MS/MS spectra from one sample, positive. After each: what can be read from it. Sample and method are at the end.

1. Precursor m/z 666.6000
226.9508[173],265.9614[47],283.2618[999] (C18H35O2+),284.2649[262],309.2790[624] (C20H37O2+),310.2803[153],311.2947[640] (C20H39O2+),312.2991[90],666.6093[247] (C41H80NO5+ precursor).
Interpretation: Ion C41H80NO5+, likely [M]+ of C41H80NO5; structure open. It comes off at 707 s.
Possible structures for C41H80NO5 [M]+ (probability): CCCCCCCCC=CCCCCCCCC(=O)OCC[N+](C)(CCO)CCOC(=O)CCCCCCCCCCCCCCC (in silico): 20%; not listed: 80%

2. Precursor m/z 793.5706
146.9810[292],164.0076[104],184.0723[999],605.5510[102],649.5212[109],731.5002[290] (C38H72N2O9P+ loss of C3H10O),732.5040[190] (C38H73N2O9P+•),747.4954[129],790.5692[228],791.5697[200].
Interpretation: Tentatively the lipid PS 35:1 (C41H78NO10P, [M+NH4]+). It comes off at 596 s.

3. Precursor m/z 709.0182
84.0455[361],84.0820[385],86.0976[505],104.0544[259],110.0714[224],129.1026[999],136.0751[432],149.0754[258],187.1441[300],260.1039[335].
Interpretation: Fragments with one fitting formula: 129.1026 C6H13N2O+. No formula scored well. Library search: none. It comes off at 237 s.

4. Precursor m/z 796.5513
146.9820[157] (C2H5NaO4P+),184.0728[999],185.0765[69],613.4816[149],652.5407[69],737.4741[126] (C39H71NaO9P+ loss of C3H9N),738.4784[72],794.5445[79],795.0457[81],796.5518[113] (C42H80NNaO9P+ precursor).
Interpretation: Tentative composition C42H80NNaO9P+. It comes off at 538 s.

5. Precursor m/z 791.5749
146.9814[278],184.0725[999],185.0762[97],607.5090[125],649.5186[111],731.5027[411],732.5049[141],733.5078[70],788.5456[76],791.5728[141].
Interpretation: Tentative composition C44H82NNaO7P+. Likely class: Glycerophospholipids. The selected precursor is its M+1 isotope peak. It comes off at 597 s.

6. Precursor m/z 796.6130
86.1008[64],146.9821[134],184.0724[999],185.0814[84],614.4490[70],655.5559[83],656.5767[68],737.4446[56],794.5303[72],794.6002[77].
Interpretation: Tentative composition C46H85NO7P+. The selected precursor is its M+2 isotope peak. It comes off at 496 s.

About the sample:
Organism: Mus musculus
Instrument: impact
Study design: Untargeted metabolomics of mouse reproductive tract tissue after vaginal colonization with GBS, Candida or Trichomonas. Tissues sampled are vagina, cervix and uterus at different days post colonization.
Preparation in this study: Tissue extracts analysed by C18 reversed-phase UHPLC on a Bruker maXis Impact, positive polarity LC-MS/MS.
Method: C18 RP-UHPLC positive maXis Impact
Treatment: GBS colonization
Material: uterus
